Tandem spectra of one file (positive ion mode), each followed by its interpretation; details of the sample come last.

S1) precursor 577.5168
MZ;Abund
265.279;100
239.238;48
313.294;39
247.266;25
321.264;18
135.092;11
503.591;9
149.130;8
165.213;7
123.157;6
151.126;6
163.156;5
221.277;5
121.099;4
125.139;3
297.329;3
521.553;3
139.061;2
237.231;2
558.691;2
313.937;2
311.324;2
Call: The ion is C37H69O4+. This scan alone may not settle the call. Eluted at 23.3 min.

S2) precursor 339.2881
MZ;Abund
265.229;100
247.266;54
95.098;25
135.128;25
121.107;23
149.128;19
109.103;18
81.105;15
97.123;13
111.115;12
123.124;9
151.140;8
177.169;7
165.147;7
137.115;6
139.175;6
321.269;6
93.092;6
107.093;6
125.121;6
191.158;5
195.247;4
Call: The ion is C21H39O3+. This scan alone may not settle the call. Some main peaks are unassigned, so the spectrum may be mixed. Eluted at 23.4 min.

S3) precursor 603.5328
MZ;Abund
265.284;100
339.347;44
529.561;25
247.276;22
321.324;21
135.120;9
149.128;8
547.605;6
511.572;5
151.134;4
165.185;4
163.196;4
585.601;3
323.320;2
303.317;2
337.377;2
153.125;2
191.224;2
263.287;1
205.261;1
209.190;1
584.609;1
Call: Tentative composition C39H71O4+. Eluted at 23.4 min.

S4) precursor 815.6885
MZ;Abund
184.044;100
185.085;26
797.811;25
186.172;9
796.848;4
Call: A weak lead: SM 42:2;O2, C47H93N2O6P, [M+H]+. The selected precursor is its M+2 isotope peak. Eluted at 23.5 min.

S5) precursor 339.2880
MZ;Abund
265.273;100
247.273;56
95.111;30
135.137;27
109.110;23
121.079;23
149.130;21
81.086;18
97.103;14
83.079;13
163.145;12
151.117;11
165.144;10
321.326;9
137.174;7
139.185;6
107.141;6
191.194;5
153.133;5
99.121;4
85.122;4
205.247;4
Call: The ion is C21H39O3+. This scan alone may not settle the call. Some main peaks are unassigned, so the spectrum may be mixed. Eluted at 23.5 min.

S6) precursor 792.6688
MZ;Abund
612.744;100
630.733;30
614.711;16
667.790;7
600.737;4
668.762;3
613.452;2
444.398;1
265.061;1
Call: The ion is C48H90NO7+. This scan alone may not settle the call. Some main peaks are unassigned, so the spectrum may be mixed. Eluted at 23.5 min.

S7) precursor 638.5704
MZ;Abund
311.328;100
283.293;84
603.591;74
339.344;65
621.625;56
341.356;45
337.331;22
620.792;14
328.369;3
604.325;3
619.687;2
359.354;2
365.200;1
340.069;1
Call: Tentative composition C39H76NO5+. This scan alone may not settle the call. Some main peaks are unassigned, so the spectrum may be mixed. Eluted at 23.5 min.

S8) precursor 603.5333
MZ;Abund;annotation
603.534;100;C39H71O4+ (precursor)
95.085;55;C7H11+
236.237;53;
109.101;41;C8H13+
121.101;27;C9H13+
135.117;24;C10H15+
97.101;23;C7H13+
123.117;21;C9H15+
265.253;19;C18H33O+
263.237;18;C18H31O+
237.240;17;
149.132;14;C11H17+
111.117;12;C8H15+
247.242;11;C18H31+
137.132;10;C10H17+
107.085;10;C8H11+
93.070;10;C7H9+
254.248;10;
264.268;9;
163.148;8;C12H19+
151.148;7;C11H19+
245.226;6;C18H29+
Call: C39H71O4+; most likely C39H72O5 as [M+H-H2O]+. No structure assigned. Class: Glycerolipids. Eluted at 23.5 min.

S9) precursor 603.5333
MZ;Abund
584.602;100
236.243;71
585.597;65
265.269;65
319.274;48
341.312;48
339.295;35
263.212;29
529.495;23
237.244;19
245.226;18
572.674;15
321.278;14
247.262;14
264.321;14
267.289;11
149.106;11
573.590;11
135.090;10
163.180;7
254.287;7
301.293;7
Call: Tentative composition C39H71O4+. Some main peaks are unassigned, so the spectrum may be mixed. Eluted at 23.5 min.

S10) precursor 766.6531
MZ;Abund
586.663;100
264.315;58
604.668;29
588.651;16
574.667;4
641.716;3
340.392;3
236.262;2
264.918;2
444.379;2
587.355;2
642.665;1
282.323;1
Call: The ion is C46H88NO7+. This scan alone may not settle the call. Eluted at 23.6 min.

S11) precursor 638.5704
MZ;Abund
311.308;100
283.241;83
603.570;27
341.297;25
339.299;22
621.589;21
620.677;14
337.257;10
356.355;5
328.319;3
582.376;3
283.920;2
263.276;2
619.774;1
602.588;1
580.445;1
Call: The ion is C39H76NO5+. This scan alone may not settle the call. Some main peaks are unassigned, so the spectrum may be mixed. Eluted at 23.7 min.

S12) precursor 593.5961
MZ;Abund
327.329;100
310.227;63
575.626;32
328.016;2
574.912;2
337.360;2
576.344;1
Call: Tentative composition C38H77N2O2+. Some main peaks are unassigned, so the spectrum may be mixed. Eluted at 24.0 min.

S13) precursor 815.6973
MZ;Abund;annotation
184.073;100;C5H15NO4P+
146.982;21;
691.603;19;
797.574;15;
616.580;4;C37H79NO3P+ (C10H17NO3 lost)
784.145;4;
104.072;4;
585.915;4;
642.086;4;
468.094;4;
228.152;3;
631.063;3;
115.022;3;
99.982;3;
116.880;3;
126.955;3;
Call: C47H96N2O6P+; most likely C47H95N2O6P as [M+H]+. No structure assigned. Class: Sphingolipids. This scan alone may not settle the call. Eluted at 24.0 min.

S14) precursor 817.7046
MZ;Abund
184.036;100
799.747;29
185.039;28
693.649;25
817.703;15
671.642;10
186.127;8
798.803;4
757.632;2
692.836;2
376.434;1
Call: A weak lead: SM 42:1;O2, C47H95N2O6P, [M+H]+. The selected precursor is its M+2 isotope peak. Eluted at 24.1 min.

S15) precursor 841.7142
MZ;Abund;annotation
184.062;100;C11H8N2O+•
823.795;27;
782.686;13;
824.772;6;
783.659;3;
781.836;3;
717.706;2;
185.008;2;
812.468;2;
658.649;1;
Call: Probably SM 44:2;O2, C49H97N2O6P, as [M+H]+. This scan alone may not settle the call. Eluted at 24.1 min.

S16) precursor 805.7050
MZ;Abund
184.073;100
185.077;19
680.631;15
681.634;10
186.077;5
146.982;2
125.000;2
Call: A weak lead: SM 41:0;O2, C46H95N2O6P, [M+H]+. The selected precursor is its M+2 isotope peak. Eluted at 24.2 min.

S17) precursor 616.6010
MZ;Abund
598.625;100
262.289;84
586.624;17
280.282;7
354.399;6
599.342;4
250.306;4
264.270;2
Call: Likely inorganic or metal-containing ion. Eluted at 24.2 min.

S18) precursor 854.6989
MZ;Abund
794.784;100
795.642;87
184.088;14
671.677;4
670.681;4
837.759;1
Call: Tentative composition C50H97NO7P+. This scan alone may not settle the call. Some main peaks are unassigned, so the spectrum may be mixed. Eluted at 24.2 min.

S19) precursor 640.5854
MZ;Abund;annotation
283.263;100;C18H35O2+
311.294;21;C20H39O2+
640.579;16;C39H78NO5+ (precursor)
255.231;14;C16H31O2+
284.266;9;
312.297;8;
313.301;4;
341.304;3;
339.288;3;
285.270;3;
605.552;2;
314.166;1;
371.074;1;
Call: Tentative composition C39H78NO5+. Eluted at 24.3 min.

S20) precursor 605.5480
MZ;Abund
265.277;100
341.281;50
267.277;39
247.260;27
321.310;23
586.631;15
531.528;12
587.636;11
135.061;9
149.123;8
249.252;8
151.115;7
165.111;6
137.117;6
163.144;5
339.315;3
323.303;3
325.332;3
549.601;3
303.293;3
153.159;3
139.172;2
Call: The ion is C39H73O4+. This scan alone may not settle the call. Eluted at 24.3 min.

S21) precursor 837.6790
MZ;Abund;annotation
654.616;100;
778.607;44;C44H86NNaO6P+ (C3H9N lost)
146.982;11;C2H5NaO4P+
837.682;4;C47H95N2NaO6P+ (precursor)
614.623;3;
632.634;2;
Call: Probably SM 42:1;O2, C47H95N2O6P, as [M+Na]+. Eluted at 24.4 min.

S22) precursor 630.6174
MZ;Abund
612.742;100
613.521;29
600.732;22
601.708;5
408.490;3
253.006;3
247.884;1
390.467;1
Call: Likely inorganic or metal-containing ion. Eluted at 24.5 min.

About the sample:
Organism: Homo sapiens
Mass spectrometer: LTQ Velos ETD
Run details: method: LC-MS/MS lipidomics positive mode; clinical group: reference population, no known metabolic disease; material: blood plasma
Data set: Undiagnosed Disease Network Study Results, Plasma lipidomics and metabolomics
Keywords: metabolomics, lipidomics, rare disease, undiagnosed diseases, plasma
